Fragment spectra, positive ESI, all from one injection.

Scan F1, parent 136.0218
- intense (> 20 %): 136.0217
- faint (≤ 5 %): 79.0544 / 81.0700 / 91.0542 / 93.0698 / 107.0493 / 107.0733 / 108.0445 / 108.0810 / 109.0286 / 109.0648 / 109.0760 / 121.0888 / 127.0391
No annotation. Retention 9.1 min.

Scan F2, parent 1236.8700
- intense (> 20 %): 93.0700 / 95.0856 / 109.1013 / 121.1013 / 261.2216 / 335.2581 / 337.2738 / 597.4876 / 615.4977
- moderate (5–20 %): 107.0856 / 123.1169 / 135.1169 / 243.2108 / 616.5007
Low-mass fragments fit 135.1169 C10H15+, 123.1169 C9H15+, 121.1013 C9H13+, 109.1013 C8H13+, 107.0856 C8H11+, 95.0856 C7H11+, 93.0700 C7H9+. Retention 9.2 min.

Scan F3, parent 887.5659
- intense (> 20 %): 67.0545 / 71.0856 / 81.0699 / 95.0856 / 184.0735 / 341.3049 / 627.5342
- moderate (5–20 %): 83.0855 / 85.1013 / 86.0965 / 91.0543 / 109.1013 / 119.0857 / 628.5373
Low-mass fragments fit 119.0857 C9H11+, 109.1013 C8H13+, 95.0856 C7H11+, 91.0543 C7H7+, 86.0965 C5H12N+, 85.1013 C6H13+, 83.0855 C6H11+, 81.0699 C6H9+, 71.0856 C5H11+, 67.0545 C5H7+. Possible markers: 91.0543 (benzyl or tropylium). Retention 9.2 min.

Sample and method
MS platform: Q Exactive
Run type: blank
Method: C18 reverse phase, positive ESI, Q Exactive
Study: Chemical and Genetic Fungal Diversity
